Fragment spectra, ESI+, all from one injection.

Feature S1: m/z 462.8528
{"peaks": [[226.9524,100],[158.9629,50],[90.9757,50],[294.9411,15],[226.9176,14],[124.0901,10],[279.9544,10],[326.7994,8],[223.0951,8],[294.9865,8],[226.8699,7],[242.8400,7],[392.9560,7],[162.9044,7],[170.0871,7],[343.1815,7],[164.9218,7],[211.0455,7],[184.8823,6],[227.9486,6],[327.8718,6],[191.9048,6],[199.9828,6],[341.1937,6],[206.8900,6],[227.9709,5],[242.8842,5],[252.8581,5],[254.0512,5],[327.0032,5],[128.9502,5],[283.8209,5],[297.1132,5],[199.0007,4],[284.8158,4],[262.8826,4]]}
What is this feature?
Ion formula probably C17H7BrCl2KO4+. This scan alone may not settle the call. Much of the strong signal is not assigned to this ion. RT 14.0 min.

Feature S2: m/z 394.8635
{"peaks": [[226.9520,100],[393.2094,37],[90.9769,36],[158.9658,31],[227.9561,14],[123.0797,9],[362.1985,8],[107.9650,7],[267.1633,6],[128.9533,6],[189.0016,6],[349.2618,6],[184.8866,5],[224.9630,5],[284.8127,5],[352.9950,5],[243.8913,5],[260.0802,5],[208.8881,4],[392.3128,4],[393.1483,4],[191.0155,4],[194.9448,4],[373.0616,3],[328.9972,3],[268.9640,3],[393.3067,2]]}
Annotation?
Reads as inorganic or metal-containing ion. RT 14.0 min.

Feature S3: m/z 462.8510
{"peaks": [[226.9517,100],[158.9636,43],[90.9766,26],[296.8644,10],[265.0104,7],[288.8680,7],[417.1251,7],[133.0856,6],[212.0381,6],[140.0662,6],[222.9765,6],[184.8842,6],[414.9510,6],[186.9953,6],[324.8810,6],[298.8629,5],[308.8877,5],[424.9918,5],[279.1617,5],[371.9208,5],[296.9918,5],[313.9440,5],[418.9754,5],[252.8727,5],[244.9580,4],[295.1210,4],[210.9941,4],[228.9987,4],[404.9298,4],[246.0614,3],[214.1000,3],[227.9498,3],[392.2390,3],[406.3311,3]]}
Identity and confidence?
Reads as inorganic or metal-containing ion. RT 14.0 min.

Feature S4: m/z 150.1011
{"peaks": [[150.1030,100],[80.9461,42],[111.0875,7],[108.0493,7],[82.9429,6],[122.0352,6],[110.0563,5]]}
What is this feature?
Ion formula probably C8H12N3+. This scan alone may not settle the call. RT 14.0 min.

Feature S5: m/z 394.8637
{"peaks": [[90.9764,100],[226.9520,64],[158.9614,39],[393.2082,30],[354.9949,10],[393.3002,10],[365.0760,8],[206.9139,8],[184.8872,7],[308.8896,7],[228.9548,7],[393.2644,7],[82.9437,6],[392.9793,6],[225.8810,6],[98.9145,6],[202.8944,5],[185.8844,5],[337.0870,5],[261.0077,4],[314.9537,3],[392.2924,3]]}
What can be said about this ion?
Reads as inorganic or metal-containing ion. RT 14.0 min.

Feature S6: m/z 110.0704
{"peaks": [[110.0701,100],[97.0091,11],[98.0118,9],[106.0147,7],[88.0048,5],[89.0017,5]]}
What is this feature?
Ion formula probably C5H8N3+. This scan alone may not settle the call. RT 14.0 min.

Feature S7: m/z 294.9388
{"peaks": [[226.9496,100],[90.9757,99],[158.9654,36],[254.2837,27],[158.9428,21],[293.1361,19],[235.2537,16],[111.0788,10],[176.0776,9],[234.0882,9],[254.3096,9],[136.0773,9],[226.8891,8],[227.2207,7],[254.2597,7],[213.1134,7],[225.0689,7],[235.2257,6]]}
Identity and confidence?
Reads as inorganic or metal-containing ion. RT 14.0 min.

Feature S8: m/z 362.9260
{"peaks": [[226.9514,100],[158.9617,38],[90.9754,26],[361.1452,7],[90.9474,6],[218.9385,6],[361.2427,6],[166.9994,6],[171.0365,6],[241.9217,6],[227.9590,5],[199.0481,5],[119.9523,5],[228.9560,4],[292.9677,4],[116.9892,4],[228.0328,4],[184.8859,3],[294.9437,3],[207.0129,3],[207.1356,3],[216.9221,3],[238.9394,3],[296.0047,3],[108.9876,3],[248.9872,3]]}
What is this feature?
Reads as inorganic or metal-containing ion. RT 14.0 min.

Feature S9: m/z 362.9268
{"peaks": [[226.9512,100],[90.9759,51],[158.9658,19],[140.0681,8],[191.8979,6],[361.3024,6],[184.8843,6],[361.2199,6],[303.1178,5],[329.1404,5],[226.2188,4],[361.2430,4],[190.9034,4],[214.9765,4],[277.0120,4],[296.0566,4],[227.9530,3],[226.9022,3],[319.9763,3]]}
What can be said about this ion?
Reads as inorganic or metal-containing ion. RT 14.0 min.

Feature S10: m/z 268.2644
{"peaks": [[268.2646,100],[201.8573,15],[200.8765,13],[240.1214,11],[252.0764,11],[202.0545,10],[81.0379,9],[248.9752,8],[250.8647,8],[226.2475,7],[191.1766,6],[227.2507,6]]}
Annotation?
Composition C17H34NO+; not identified further. This scan alone may not settle the call. RT 14.0 min.

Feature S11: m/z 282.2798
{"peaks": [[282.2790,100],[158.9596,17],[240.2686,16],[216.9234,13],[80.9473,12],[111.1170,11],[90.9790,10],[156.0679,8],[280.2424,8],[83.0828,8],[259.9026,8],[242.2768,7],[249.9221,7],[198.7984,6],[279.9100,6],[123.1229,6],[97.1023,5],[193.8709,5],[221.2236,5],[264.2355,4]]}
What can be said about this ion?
Composition C18H36NO+; not identified further. This scan alone may not settle the call. RT 14.0 min.

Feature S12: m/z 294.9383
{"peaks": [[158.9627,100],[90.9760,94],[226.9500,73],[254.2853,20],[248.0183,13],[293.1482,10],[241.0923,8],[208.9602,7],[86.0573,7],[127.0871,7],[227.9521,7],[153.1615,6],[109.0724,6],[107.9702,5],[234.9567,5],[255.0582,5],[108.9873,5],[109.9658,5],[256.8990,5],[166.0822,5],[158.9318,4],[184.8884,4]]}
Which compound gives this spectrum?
Likely salt cluster ion: C4O4F6Na3+. RT 14.1 min.

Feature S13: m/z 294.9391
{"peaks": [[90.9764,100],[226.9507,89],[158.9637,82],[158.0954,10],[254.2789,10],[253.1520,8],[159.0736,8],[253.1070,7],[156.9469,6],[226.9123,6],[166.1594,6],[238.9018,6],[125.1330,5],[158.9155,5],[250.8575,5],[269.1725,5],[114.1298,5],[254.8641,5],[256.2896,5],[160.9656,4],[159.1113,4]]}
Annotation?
Likely salt cluster ion: C4O4F6Na3+. RT 14.1 min.

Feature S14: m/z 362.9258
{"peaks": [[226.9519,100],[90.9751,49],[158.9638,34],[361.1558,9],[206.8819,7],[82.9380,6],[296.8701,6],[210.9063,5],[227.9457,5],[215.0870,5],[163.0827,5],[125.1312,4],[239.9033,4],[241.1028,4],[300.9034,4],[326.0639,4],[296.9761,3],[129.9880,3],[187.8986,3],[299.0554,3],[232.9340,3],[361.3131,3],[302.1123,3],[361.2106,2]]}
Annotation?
Reads as inorganic or metal-containing ion. RT 14.1 min.

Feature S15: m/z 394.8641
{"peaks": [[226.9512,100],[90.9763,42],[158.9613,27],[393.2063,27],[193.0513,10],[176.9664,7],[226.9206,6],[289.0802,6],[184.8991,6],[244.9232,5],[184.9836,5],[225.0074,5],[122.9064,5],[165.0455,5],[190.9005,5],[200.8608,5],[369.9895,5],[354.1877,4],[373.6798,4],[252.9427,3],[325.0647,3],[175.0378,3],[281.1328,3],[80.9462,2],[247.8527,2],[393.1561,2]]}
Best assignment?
Reads as inorganic or metal-containing ion. RT 14.1 min.

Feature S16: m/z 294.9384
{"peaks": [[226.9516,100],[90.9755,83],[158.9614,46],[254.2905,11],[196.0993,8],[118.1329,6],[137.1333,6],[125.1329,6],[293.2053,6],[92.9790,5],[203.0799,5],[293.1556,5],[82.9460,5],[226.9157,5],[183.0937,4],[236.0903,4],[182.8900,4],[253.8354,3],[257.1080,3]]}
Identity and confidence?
Reads as inorganic or metal-containing ion. RT 14.1 min.

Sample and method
Organism or sample type: Citrus sinensis
Mass spectrometer: maXis 4G
Study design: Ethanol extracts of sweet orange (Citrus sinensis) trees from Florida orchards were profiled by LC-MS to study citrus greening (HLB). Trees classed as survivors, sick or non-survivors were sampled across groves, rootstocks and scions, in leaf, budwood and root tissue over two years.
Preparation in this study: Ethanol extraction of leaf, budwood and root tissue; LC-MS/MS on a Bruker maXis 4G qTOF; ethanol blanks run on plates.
Setting: orchard grove
Strain: Hamlin scion
Genotype: rootstock Swingle
Material: Leaf
Disease rating: 3.5
Extract: ethanol
Health: Sick
Study: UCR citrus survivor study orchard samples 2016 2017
